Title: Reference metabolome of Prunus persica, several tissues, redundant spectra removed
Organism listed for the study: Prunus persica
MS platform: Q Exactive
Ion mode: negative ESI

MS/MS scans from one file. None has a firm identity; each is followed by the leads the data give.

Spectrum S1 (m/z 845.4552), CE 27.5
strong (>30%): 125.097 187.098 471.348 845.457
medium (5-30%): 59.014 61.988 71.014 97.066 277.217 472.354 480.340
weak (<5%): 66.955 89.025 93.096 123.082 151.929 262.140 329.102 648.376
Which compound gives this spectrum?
Fragments with one fitting formula: 125.097 C8H13O-, 97.066 C6H9O-, 71.014 C3H3O2-, 59.014 C2H3O2-.

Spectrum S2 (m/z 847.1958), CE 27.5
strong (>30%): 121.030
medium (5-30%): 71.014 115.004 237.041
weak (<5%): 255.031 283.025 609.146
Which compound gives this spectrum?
Fragments with one fitting formula: 115.004 C4H3O4-, 71.014 C3H3O2-.

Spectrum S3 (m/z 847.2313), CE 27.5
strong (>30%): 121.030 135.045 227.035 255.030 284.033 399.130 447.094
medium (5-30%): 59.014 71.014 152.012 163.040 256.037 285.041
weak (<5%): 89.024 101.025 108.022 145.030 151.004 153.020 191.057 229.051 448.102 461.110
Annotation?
Best ion formula, uncertain: C39H43O21-. Estimated probability 0.75.
Annotated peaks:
447.094 C21H19O11-
399.130 C18H23O10-
285.041 C15H9O6-
284.033 C15H8O6-•
227.035 C13H7O4-
163.040 C9H7O3-
145.030 C9H5O2-
135.045 C8H7O2-
121.030 C7H5O2-
71.014 C3H3O2-
59.014 C2H3O2-

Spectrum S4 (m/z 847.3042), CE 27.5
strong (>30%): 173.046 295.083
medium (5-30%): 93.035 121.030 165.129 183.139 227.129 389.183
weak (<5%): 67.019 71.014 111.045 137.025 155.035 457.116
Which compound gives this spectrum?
Fragments with one fitting formula: 165.129 C11H17O-, 93.035 C6H5O-.

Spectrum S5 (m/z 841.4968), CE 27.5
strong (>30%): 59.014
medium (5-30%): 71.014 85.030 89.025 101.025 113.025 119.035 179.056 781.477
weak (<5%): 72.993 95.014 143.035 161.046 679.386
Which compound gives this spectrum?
Best ion formula, uncertain: C44H73O15-. Estimated probability 0.76.
Annotated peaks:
781.477 C42H69O13-
179.056 C6H11O6-
119.035 C4H7O4-
113.025 C5H5O3-
101.025 C4H5O3-
89.025 C3H5O3-
85.030 C4H5O2-
71.014 C3H3O2-
59.014 C2H3O2-

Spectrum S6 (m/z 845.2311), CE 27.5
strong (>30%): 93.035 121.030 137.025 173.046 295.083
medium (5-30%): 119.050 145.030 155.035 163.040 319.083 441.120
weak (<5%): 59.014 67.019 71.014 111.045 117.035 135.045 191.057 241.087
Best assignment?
Fragments with one fitting formula: 155.035 C7H7O4-, 93.035 C6H5O-.

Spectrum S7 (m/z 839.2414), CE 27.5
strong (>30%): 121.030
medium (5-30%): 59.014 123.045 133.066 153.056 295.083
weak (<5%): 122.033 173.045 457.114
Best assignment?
Fragments with one fitting formula: 153.056 C8H9O3-, 123.045 C7H7O2-, 59.014 C2H3O2-.

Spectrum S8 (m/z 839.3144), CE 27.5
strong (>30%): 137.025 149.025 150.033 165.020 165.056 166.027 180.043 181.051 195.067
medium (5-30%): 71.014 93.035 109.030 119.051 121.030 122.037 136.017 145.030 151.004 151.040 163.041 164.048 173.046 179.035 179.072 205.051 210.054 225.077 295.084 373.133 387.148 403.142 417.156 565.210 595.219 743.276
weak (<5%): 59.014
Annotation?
Tentatively 5'-Methoxyhedyotisol A, COc1cc(C(O)C(CO)Oc2c(OC)cc(C3OCC4C(c5cc(OC)c(OC(CO)C(O)c6cc(OC)c(O)c(OC)c6)c(OC)c5)OCC34)cc2OC)ccc1O or a related isomer (C43H52O17, [M-H]-). Class: Furanoid lignans. Estimated probability 0.52.
Structure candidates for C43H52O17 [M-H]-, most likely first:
5'-Methoxyhedyotisol A, COc1cc(C(O)C(CO)Oc2c(OC)cc(C3OCC4C(c5cc(OC)c(OC(CO)C(O)c6cc(OC)c(O)c(OC)c6)c(OC)c5)OCC34)cc2OC)ccc1O, p=22%
COc1cc(C(O)C(CO)Oc2c(OC)cc(C(O)C(CO)Oc3c(OC)cc(C4OCC5C(c6cc(OC)c(O)c(OC)c6)OCC45)cc3OC)cc2OC)ccc1O, p=16%
COc1ccc(C(O)C(CO)Oc2c(OC)cc(C3OCC4C(c5cc(OC)c(OC(CO)C(O)c6cc(OC)c(O)c(OC)c6)c(OC)c5)OCC34)cc2OC)cc1O, p=5%
none of these, p=57%
Annotated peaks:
595.219 C32H35O11-
565.210 C31H33O10-
417.156 C22H25O8-
225.077 C11H13O5-
205.051 C11H9O4-
195.067 C10H11O4-
181.051 C9H9O4-
180.043 C9H8O4-•
179.072 C10H11O3-
179.035 C9H7O4-
173.046 C7H9O5-
166.027 C8H6O4-•
165.056 C9H9O3-
165.020 C8H5O4-
164.048 C9H8O3-•
163.041 C9H7O3-
151.040 C8H7O3-
150.033 C8H6O3-•
149.025 C8H5O3-
145.030 C9H5O2-
137.025 C7H5O3-
122.037 C7H6O2-•
121.030 C7H5O2-
119.051 C8H7O-
109.030 C6H5O2-
93.035 C6H5O-
71.014 C3H3O2-

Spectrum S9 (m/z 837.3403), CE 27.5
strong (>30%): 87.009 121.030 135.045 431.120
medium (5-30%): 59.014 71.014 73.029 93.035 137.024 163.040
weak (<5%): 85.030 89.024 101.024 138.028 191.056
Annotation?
Fragments with one fitting formula: 93.035 C6H5O-, 87.009 C3H3O3-, 73.029 C3H5O2-, 71.014 C3H3O2-, 59.014 C2H3O2-.

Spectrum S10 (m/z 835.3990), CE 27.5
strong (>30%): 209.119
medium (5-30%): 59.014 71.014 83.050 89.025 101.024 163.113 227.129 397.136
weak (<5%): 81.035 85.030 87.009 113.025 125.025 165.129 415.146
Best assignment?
Fragments with one fitting formula: 163.113 C11H15O-, 101.024 C4H5O3-, 89.025 C3H5O3-, 83.050 C5H7O-, 71.014 C3H3O2-, 59.014 C2H3O2-.

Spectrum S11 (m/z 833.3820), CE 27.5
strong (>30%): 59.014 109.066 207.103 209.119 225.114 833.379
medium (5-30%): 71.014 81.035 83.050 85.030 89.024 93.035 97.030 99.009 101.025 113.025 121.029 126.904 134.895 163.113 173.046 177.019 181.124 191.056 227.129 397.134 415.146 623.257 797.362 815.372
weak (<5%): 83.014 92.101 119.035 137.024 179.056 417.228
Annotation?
Best ion formula, uncertain: C39H61O19-. Estimated probability 0.56.
Annotated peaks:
833.379 C39H61O19- (precursor)
815.372 C39H59O18-
797.362 C39H57O17-
623.257 C27H43O16-
417.228 C24H33O6-
415.146 C15H27O13-
397.134 C15H25O12-
227.129 C12H19O4-
225.114 C12H17O4-
209.119 C12H17O3-
207.103 C12H15O3-
191.056 C7H11O6-
181.124 C11H17O2-
177.019 C9H5O4-
173.046 C7H9O5-
163.113 C11H15O-
121.029 C7H5O2-
113.025 C5H5O3-
109.066 C7H9O-
101.025 C4H5O3-
99.009 C4H3O3-
97.030 C5H5O2-
93.035 C6H5O-
89.024 C3H5O3-
85.030 C4H5O2-
83.050 C5H7O-
83.014 C4H3O2-
81.035 C5H5O-
71.014 C3H3O2-
59.014 C2H3O2-

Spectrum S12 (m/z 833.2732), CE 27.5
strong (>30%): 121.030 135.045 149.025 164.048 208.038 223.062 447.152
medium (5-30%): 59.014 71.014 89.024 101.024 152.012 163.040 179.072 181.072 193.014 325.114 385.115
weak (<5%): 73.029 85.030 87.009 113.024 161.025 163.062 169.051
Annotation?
Best ion formula, uncertain: C36H49O22-. Estimated probability 0.88.
Annotated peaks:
447.152 C19H27O12-
385.115 C17H21O10-
325.114 C12H21O10-
223.062 C11H11O5-
208.038 C10H8O5-•
193.014 C9H5O5-
181.072 C6H13O6-
179.072 C10H11O3-
169.051 C8H9O4-
164.048 C9H8O3-•
163.040 C9H7O3-
149.025 C8H5O3-
135.045 C8H7O2-
121.030 C7H5O2-
113.024 C5H5O3-
101.024 C4H5O3-
89.024 C3H5O3-
85.030 C4H5O2-
73.029 C3H5O2-
71.014 C3H3O2-
59.014 C2H3O2-

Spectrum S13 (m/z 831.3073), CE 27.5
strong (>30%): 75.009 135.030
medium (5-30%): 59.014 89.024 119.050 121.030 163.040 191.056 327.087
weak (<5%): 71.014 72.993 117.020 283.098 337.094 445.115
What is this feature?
Fragments with one fitting formula: 89.024 C3H5O3-, 75.009 C2H3O3-, 59.014 C2H3O2-.

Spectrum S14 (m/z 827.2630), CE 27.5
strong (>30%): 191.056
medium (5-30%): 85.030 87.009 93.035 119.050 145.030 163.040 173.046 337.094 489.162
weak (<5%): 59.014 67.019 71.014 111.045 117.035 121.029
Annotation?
Fragments with one fitting formula: 93.035 C6H5O-, 87.009 C3H3O3-, 85.030 C4H5O2-.

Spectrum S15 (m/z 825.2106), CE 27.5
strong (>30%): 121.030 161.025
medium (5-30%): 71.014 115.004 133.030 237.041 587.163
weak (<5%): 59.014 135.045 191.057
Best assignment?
Likely formula C36H42O22 ([M-H]-, ion C36H41O22-). Estimated probability 0.77.
Annotated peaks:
587.163 C25H31O16-
237.041 C11H9O6-
161.025 C9H5O3-
133.030 C8H5O2-
121.030 C7H5O2-
115.004 C4H3O4-
71.014 C3H3O2-
